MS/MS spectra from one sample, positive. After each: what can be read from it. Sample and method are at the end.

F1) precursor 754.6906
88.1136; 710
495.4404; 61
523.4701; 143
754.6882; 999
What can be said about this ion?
The ion is C46H92NO6+. This scan alone may not settle the call. Eluted at 9.1 min.

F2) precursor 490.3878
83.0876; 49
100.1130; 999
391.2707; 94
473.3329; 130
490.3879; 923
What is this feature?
C30H52NO4+; most likely C30H51NO4 as [M+H]+. No structure assigned. This scan alone may not settle the call. Confidence 0.74. Eluted at 7.6 min.
Peaks:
  100.1130 C6H14N+
  490.3879 C30H52NO4+ precursor

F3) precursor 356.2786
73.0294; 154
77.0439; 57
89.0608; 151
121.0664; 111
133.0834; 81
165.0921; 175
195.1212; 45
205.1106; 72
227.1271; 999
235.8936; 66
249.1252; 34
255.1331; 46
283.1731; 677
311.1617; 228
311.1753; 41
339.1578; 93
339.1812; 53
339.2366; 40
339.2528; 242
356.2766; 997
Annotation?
Best ion formula, uncertain: C20H38NO4+. This scan alone may not settle the call. Confidence 0.82. Eluted at 18.3 min.
Peaks:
  73.0294 C3H5O2+
  227.1271 C12H19O4+
  339.2528 C20H35O4+ (loss of NH3)
  356.2766 C20H38NO4+ precursor

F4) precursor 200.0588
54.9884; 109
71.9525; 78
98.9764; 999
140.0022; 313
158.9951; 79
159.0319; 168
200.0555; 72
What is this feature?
Reads as calcium adduct ion (CaC7H14NO3+). Confidence 0.58. Eluted at 18.2 min.

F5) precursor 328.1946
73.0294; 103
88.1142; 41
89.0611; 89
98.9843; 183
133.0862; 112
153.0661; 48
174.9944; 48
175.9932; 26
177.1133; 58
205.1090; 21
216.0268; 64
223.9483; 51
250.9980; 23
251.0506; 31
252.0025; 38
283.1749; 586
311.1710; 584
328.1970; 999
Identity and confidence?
Mass differences fit CH3NO to 283.1749. By mass alone: 133.0862 C6H13O3+. Formula: undetermined. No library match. Eluted at 14.6 min.

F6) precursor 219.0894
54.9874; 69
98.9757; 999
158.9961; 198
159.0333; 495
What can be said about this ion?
Reads as metal adduct ion. Confidence 0.71. Eluted at 18.3 min.

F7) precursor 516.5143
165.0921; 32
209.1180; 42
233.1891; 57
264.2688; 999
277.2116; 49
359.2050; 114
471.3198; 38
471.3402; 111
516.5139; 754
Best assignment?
A weak lead: Cer 35:1;O2, C35H69NO3, [M+H-2H2O]+. Confidence 0.65. Eluted at 7.1 min.
Peaks:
  233.1891 C16H25O+
  264.2688 C18H34N+
  516.5139 C35H66NO+ precursor

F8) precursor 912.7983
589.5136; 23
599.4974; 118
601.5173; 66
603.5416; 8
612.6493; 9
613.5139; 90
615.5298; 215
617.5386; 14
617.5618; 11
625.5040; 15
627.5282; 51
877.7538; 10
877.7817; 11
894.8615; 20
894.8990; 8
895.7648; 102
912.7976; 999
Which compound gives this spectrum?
Best ion formula, uncertain: C56H107NNaO6+. Another ion of the same compound would help confirm this. Confidence 0.69. Eluted at 10.3 min.
Peaks:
  613.5139 C38H70NaO4+
  615.5298 C38H72NaO4+
  912.7976 C56H107NNaO6+ precursor

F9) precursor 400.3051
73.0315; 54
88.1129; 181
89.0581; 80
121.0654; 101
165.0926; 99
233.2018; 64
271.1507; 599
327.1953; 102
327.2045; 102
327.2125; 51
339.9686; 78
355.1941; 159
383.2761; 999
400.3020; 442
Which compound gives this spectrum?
Best ion formula, uncertain: C22H42NO5+. This scan alone may not settle the call. Eluted at 7.8 min.

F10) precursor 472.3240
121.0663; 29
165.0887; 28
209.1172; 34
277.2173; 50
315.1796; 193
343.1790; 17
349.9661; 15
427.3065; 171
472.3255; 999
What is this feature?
C25H46NO7+; most likely C25H42O7 as [M+NH4]+. No structure assigned. This scan alone may not settle the call. Confidence 0.73. Eluted at 18.0 min.
Peaks:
  209.1172 C12H17O3+
  277.2173 C18H29O2+
  315.1796 C16H27O6+
  427.3065 C24H43O6+ (loss of CH3NO)
  472.3255 C25H46NO7+ precursor
Possible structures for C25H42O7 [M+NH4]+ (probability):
  CC(C)(C)CC(C)(C)c1ccc(OCCOCCOCCOCCOCCOC=O)cc1 (in silico), p=0.14
  not listed, p=0.86

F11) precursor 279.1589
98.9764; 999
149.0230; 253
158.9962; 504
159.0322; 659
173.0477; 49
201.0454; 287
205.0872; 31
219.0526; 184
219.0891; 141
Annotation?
Reads as calcium adduct ion (CaC10H27N2O4+). Confidence 0.73. Eluted at 11.7 min.

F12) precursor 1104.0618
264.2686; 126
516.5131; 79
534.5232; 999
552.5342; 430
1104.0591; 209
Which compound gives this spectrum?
Best ion formula, uncertain: C70H139N2O6+. Much of the strong signal is not assigned to this ion. Eluted at 7.1 min.

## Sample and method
Organism or sample type: Homo sapiens
Method: QTOF positive mode
Treatment: one hour after acute exercise
Material: subcutaneous adipose tissue
Data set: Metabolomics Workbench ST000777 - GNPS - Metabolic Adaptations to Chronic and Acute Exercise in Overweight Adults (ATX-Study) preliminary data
